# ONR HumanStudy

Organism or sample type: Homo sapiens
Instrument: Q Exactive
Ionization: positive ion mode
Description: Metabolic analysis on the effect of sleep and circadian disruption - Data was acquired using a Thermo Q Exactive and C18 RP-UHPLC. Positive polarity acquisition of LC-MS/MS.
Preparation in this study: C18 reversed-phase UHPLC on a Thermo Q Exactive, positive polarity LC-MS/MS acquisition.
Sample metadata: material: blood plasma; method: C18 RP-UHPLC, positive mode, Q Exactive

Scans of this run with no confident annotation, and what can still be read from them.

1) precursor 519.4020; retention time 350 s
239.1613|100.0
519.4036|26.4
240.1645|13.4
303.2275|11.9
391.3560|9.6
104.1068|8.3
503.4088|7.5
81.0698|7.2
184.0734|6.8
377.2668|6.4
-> By mass alone: 104.1068 C5H14NO+, 81.0698 C6H9+.

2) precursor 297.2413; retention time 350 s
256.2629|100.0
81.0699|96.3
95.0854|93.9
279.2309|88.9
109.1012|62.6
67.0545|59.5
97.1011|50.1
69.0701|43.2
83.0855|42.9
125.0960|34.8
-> Ion formula C18H33O3+; adduct and structure open.
Annotated peaks: 279.2309: C18H31O2+; 125.0960: C8H13O+; 109.1012: C8H13+; 97.1011: C7H13+; 95.0854: C7H11+; 83.0855: C6H11+; 81.0699: C6H9+; 69.0701: C5H9+; 67.0545: C5H7+

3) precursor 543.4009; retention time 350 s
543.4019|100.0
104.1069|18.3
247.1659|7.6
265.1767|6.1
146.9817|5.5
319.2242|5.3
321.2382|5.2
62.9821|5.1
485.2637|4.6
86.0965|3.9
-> By mass alone: 104.1069 C5H14NO+, 86.0965 C5H12N+.

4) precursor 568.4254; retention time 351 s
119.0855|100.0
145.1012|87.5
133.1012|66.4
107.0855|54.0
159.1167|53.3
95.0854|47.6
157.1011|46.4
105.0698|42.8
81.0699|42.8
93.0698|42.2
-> By mass alone: 159.1167 C12H15+, 157.1011 C12H13+, 145.1012 C11H13+, 133.1012 C10H13+, 119.0855 C9H11+, 107.0855 C8H11+, 105.0698 C8H9+, 95.0854 C7H11+, 93.0698 C7H9+, 81.0699 C6H9+.

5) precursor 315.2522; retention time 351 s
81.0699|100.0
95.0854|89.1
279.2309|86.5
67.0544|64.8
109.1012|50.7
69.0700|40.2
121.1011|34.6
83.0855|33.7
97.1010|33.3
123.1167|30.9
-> C18H35O4+; most likely C18H34O4 as [M+H]+. No structure assigned. Class: Fatty Acyls.
Annotated peaks: 279.2309: C18H31O2+; 123.1167: C9H15+; 121.1011: C9H13+; 109.1012: C8H13+; 97.1010: C7H13+; 95.0854: C7H11+; 83.0855: C6H11+; 81.0699: C6H9+; 69.0700: C5H9+; 67.0544: C5H7+

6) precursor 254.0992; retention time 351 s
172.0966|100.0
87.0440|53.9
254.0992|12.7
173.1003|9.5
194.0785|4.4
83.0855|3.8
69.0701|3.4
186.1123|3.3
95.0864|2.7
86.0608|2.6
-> Tentatively 2-[acetyl(2-acetyloxyethyl)amino]ethyl acetate, CC(=O)OCCN(CCOC(C)=O)C(C)=O (C10H17NO5, [M+Na]+).
Chance of each structure for C10H17NO5 [M+Na]+: 2-[acetyl(2-acetyloxyethyl)amino]ethyl acetate, CC(=O)OCCN(CCOC(C)=O)C(C)=O: 0.64; other: 0.36
Annotated peaks: 254.0992: precursor; 194.0785: C8H13NNaO3+; 172.0966: C8H14NO3+; 87.0440: C4H7O2+

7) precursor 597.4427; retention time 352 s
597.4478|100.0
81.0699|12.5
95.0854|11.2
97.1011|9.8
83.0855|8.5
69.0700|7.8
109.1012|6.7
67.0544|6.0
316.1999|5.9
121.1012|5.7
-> By mass alone: 121.1012 C9H13+, 109.1012 C8H13+, 97.1011 C7H13+, 95.0854 C7H11+, 83.0855 C6H11+, 81.0699 C6H9+, 69.0700 C5H9+, 67.0544 C5H7+.

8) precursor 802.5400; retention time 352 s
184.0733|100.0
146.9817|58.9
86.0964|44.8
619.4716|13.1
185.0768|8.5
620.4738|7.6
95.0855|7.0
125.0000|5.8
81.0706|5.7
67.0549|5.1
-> Best ion formula, uncertain: C44H78NNaO8P+.
Annotated peaks: 620.4738: C35H68NNaO4P+; 146.9817: C2H5NaO4P+; 95.0855: C7H11+; 86.0964: C5H12N+; 81.0706: C6H9+; 67.0549: C5H7+

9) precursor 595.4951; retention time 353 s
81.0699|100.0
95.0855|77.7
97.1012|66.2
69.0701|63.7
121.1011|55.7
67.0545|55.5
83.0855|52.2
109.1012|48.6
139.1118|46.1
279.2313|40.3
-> C36H67O6+; most likely C36H66O6 as [M+H]+. No structure assigned. This scan alone may not settle the call.
Annotated peaks: 279.2313: C18H31O2+; 139.1118: C9H15O+; 121.1011: C9H13+; 109.1012: C8H13+; 97.1012: C7H13+; 95.0855: C7H11+; 83.0855: C6H11+; 81.0699: C6H9+; 69.0701: C5H9+; 67.0545: C5H7+

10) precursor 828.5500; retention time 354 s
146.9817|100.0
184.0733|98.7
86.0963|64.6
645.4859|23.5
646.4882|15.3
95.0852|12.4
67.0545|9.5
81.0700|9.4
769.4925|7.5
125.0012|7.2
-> Best ion formula, uncertain: C46H80NNaO8P+.
Annotated peaks: 146.9817: C2H5NaO4P+; 95.0852: C7H11+; 86.0963: C5H12N+; 81.0700: C6H9+; 67.0545: C5H7+

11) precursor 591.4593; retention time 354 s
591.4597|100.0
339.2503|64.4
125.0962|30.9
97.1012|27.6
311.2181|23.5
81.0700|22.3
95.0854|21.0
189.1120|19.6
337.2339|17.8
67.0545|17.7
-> By mass alone: 97.1012 C7H13+, 95.0854 C7H11+, 81.0700 C6H9+, 67.0545 C5H7+. Candidate ion formulas, none certain: C34H64NaO6+ 0.11.

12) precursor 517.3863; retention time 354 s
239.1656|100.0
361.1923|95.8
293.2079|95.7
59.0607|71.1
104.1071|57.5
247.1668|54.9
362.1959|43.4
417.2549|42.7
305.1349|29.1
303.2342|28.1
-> Ion formula C30H54NaO5+; adduct and structure open. This scan alone may not settle the call.

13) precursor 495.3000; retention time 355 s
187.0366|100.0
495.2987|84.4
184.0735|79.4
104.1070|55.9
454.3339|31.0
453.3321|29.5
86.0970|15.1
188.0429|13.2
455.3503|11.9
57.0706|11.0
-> By mass alone: 104.1070 C5H14NO+, 86.0970 C5H12N+, 57.0706 C4H9+.

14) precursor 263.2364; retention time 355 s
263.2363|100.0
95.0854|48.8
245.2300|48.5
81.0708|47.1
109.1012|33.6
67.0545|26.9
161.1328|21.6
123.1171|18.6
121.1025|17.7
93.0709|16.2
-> Ion formula C18H31O+; adduct and structure open.
Annotated peaks: 263.2363: precursor; 161.1328: C12H17+; 123.1171: C9H15+; 109.1012: C8H13+; 95.0854: C7H11+; 93.0709: C7H9+; 81.0708: C6H9+; 67.0545: C5H7+

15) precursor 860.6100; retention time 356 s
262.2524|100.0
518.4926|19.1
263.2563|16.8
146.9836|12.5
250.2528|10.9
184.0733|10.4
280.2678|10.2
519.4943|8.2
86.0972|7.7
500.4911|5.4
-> Tentatively the lipid Hex2Cer 34:2;O2 (C46H85NO13, [M+H]+).
Annotated peaks: 518.4926: C34H64NO2+; 262.2524: C18H32N+; 250.2528: C17H32N+; 184.0733: C9H12O4+•; 86.0972: C5H12N+

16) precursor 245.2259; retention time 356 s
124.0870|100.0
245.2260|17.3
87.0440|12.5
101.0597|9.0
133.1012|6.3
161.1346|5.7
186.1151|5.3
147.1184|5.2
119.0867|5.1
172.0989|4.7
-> Ion formula C18H29+; adduct and structure open. This ion alone may not settle the call. Some main peaks are unassigned, so the spectrum may be mixed.

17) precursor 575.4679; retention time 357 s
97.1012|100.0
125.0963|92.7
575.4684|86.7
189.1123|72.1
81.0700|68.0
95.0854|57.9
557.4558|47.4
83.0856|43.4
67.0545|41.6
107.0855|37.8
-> C36H63O5+; most likely C36H62O5 as [M+H]+. No structure assigned.
Annotated peaks: 575.4684: precursor; 557.4558: C36H61O4+; 189.1123: C9H17O4+; 125.0963: C8H13O+; 107.0855: C8H11+; 97.1012: C7H13+; 95.0854: C7H11+; 83.0856: C6H11+; 81.0700: C6H9+; 67.0545: C5H7+

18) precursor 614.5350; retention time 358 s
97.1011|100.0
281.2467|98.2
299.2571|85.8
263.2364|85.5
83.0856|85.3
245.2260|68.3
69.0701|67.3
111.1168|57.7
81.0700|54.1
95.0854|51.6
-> Best ion formula, uncertain: C36H72NO6+.
Annotated peaks: 299.2571: C18H35O3+; 281.2467: C18H33O2+; 263.2364: C18H31O+; 245.2260: C18H29+; 111.1168: C8H15+; 97.1011: C7H13+; 95.0854: C7H11+; 83.0856: C6H11+; 81.0700: C6H9+; 69.0701: C5H9+

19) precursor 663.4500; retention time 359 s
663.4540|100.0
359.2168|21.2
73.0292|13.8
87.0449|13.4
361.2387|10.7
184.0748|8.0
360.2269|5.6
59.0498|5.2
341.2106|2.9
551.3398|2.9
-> By mass alone: 87.0449 C4H7O2+, 73.0292 C3H5O2+, 59.0498 C3H7O+.

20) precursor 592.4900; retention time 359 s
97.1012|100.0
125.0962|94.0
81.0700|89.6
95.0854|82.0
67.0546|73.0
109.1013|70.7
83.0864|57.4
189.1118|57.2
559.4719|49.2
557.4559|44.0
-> Mass differences fit H2O + NH3 to 557.4559. By mass alone: 109.1013 C8H13+, 97.1012 C7H13+, 95.0854 C7H11+, 83.0864 C6H11+, 81.0700 C6H9+, 67.0546 C5H7+.

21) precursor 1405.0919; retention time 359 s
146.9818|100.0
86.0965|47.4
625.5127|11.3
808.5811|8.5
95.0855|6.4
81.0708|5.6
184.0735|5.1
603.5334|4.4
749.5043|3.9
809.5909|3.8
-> By mass alone: 95.0855 C7H11+, 86.0965 C5H12N+, 81.0708 C6H9+.

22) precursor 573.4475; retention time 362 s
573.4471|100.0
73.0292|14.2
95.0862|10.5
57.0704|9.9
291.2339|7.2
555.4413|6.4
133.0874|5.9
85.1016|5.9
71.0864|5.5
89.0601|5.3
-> By mass alone: 95.0862 C7H11+, 89.0601 C4H9O2+, 85.1016 C6H13+, 73.0292 C3H5O2+, 71.0864 C5H11+, 57.0704 C4H9+. Candidate ion formulas, none certain: C31H61N2O7+ 0.16.

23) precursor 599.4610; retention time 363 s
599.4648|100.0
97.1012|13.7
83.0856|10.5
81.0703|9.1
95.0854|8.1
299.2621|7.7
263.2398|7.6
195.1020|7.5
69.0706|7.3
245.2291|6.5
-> By mass alone: 97.1012 C7H13+, 95.0854 C7H11+, 83.0856 C6H11+, 81.0703 C6H9+, 69.0706 C5H9+.

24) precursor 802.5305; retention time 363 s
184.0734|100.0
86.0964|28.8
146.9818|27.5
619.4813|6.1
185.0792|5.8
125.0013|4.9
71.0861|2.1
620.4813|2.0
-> Best ion formula, uncertain: C44H78NNaO8P+. Class: Glycerophospholipids.
Annotated peaks: 146.9818: C2H5NaO4P+; 86.0964: C5H12N+

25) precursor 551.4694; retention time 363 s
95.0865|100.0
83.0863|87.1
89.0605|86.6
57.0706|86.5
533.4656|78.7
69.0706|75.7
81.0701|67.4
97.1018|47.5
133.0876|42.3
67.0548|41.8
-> By mass alone: 97.1018 C7H13+, 95.0865 C7H11+, 89.0605 C4H9O2+, 83.0863 C6H11+, 81.0701 C6H9+, 69.0706 C5H9+, 67.0548 C5H7+, 57.0706 C4H9+.

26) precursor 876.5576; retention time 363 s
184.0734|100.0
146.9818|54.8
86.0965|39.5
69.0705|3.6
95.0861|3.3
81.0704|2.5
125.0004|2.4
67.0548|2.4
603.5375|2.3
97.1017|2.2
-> Best ion formula, uncertain: C50H80NNaO8P+. This ion alone may not settle the call.
Annotated peaks: 146.9818: C2H5NaO4P+; 86.0965: C5H12N+

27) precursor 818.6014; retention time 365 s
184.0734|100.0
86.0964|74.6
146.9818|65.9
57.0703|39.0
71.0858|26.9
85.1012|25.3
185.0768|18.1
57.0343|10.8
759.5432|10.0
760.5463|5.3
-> Best ion formula, uncertain: C48H85NO7P+. This spectrum alone may not be enough to confirm it.
Annotated peaks: 184.0734: C5H15NO4P+; 86.0964: C5H12N+; 85.1012: C6H13+; 71.0858: C5H11+; 57.0703: C4H9+; 57.0343: C3H5O+

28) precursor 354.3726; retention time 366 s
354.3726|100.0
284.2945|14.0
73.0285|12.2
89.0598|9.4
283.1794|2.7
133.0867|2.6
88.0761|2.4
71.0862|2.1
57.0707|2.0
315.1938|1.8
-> Best ion formula, uncertain: C23H48NO+. This scan alone may not settle the call.

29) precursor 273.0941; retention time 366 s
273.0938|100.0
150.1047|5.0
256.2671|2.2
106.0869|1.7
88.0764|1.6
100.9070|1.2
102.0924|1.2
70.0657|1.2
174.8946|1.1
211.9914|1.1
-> By mass alone: 70.0657 C4H8N+.

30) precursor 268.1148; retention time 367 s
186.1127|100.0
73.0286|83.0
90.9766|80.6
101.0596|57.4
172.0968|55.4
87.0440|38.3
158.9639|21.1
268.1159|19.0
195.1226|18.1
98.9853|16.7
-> By mass alone: 87.0440 C4H7O2+, 73.0286 C3H5O2+.
